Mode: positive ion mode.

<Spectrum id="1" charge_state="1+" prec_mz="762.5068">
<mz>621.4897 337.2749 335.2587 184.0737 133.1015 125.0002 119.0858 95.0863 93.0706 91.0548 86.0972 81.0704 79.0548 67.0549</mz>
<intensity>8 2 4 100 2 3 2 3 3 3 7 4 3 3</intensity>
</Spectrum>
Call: Ion formula probably C41H74NNaO8P+. Retention 8.7 min.
Fragment ions: 86.0972 = C5H12N+

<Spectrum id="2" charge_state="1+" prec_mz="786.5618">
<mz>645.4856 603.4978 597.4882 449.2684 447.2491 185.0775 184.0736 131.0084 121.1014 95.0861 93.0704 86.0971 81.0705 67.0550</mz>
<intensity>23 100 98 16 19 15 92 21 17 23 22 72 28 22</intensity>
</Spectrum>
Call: Small ions: 121.1014 C9H13+, 95.0861 C7H11+, 93.0704 C7H9+, 86.0971 C5H12N+, 81.0705 C6H9+, 67.0550 C5H7+. Retention 8.8 min.

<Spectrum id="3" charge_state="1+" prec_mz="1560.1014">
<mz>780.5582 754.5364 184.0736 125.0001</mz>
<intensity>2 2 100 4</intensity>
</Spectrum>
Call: [2M+H]+ of PC 36:5, C44H78NO8P. Another ion of the same compound would help confirm this. Retention 8.9 min.
Fragment ions: 184.0736 = C5H15NO4P+; 125.0001 = C2H6O4P+

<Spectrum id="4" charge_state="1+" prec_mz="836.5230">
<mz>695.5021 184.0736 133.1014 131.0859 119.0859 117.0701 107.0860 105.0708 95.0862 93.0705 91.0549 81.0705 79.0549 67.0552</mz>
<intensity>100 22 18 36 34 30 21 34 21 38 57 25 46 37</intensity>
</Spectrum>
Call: Composition C49H75NO8P+; not identified further. Class: Glycerophospholipids. Retention 8.7 min.
Fragment ions: 184.0736 = C5H15NO4P+; 133.1014 = C10H13+; 131.0859 = C10H11+; 119.0859 = C9H11+; 117.0701 = C9H9+; 107.0860 = C8H11+; 105.0708 = C8H9+; 95.0862 = C7H11+; 93.0705 = C7H9+; 91.0549 = C7H7+; 81.0705 = C6H9+; 79.0549 = C6H7+; 67.0552 = C5H7+

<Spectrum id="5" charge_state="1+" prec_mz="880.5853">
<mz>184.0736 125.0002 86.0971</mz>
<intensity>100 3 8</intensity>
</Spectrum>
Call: Ion formula probably C52H83NO8P+. Retention 8.7 min.
Fragment ions: 184.0736 = C5H15NO4P+; 86.0971 = C5H12N+

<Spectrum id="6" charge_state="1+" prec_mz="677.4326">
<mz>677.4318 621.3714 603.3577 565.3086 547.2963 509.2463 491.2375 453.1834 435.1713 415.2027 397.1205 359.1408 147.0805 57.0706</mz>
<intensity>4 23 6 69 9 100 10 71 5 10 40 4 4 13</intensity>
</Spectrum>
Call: Mass differences fit C4H8 to 621.3714. Small ions: 57.0706 C4H9+. Ranked ion formulas (unconfirmed): C44H57N2O4+ 0.12. Retention 8.8 min.

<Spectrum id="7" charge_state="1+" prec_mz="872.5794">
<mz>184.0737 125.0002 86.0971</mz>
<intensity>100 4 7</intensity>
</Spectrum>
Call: Probably PC 42:9;O, C50H82NO9P, as [M+H]+. Retention 8.7 min.
Fragment ions: 184.0737 = C5H15NO4P+; 86.0971 = C5H12N+

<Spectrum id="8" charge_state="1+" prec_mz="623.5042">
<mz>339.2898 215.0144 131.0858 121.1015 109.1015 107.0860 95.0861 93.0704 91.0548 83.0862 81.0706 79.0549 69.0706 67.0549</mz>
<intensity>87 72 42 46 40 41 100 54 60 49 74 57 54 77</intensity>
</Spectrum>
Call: Ion formula probably C41H67O4+. Retention 8.7 min.
Fragment ions: 339.2898 = C21H39O3+; 131.0858 = C10H11+; 121.1015 = C9H13+; 109.1015 = C8H13+; 107.0860 = C8H11+; 95.0861 = C7H11+; 93.0704 = C7H9+; 91.0548 = C7H7+; 83.0862 = C6H11+; 81.0706 = C6H9+; 79.0549 = C6H7+; 69.0706 = C5H9+; 67.0549 = C5H7+

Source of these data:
Organism or sample type: Danio rerio
Instrument: Thermo Q Exactive HF-X Orbitrap
Genotype: wild type
Material: muscle
Time: 4 weeks
Method: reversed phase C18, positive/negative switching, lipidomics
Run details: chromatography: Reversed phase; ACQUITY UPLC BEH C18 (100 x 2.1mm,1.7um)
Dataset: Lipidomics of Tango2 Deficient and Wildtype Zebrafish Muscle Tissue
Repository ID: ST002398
